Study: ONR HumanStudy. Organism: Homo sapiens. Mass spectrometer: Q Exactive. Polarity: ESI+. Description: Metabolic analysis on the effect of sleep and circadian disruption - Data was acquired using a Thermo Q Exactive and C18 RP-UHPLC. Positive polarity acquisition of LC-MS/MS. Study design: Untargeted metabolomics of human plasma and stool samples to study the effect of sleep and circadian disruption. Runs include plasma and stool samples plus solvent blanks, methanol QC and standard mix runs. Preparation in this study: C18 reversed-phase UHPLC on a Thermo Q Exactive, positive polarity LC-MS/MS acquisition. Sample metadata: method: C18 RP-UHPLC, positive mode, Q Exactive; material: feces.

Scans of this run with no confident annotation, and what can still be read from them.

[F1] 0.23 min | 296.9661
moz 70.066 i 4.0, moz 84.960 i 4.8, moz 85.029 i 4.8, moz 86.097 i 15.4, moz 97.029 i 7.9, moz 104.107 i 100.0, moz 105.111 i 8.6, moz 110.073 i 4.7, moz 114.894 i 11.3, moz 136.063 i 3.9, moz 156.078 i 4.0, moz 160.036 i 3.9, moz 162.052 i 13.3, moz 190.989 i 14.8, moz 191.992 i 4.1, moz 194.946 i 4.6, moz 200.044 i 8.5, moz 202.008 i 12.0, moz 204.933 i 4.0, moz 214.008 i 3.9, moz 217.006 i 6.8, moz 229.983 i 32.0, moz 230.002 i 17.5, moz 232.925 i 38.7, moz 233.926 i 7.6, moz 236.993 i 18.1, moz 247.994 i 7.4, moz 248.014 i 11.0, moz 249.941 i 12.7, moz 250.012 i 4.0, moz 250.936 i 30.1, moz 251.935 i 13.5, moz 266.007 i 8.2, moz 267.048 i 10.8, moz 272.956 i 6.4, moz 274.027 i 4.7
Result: Reads as inorganic or metal-containing ion. This scan alone may not settle the call. (p = 0.78)

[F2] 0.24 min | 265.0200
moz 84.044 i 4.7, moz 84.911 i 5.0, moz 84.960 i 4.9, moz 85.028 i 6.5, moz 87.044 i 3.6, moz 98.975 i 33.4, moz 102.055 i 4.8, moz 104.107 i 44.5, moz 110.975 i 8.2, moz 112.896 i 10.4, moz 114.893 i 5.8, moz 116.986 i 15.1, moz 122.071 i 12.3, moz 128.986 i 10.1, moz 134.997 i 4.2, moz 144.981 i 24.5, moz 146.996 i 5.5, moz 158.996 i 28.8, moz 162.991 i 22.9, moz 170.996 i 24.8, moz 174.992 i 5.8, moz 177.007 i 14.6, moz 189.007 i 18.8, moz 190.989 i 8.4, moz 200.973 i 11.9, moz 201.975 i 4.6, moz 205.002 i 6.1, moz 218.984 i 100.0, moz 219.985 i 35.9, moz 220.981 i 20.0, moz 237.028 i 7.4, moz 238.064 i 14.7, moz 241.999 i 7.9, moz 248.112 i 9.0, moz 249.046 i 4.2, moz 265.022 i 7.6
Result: Probably not a sample metabolite as such: calcium adduct ion, CaC5H14O8Na+. This scan alone may not settle the call. (p = 0.73)

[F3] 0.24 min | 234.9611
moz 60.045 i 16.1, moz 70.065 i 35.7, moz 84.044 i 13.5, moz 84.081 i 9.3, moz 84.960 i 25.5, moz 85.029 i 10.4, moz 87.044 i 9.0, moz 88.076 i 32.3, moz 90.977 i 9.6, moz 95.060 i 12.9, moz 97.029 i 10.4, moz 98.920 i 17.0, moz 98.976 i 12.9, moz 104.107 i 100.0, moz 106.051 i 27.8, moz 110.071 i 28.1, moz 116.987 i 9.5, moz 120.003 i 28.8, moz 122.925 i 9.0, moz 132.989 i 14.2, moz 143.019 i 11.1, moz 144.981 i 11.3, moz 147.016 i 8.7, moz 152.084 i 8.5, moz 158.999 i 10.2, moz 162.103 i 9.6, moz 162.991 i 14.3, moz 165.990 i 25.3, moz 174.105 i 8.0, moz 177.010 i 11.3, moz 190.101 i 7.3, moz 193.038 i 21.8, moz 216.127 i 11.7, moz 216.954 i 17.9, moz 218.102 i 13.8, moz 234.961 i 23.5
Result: Reads as inorganic or metal-containing ion. This scan alone may not settle the call. (p = 0.78)
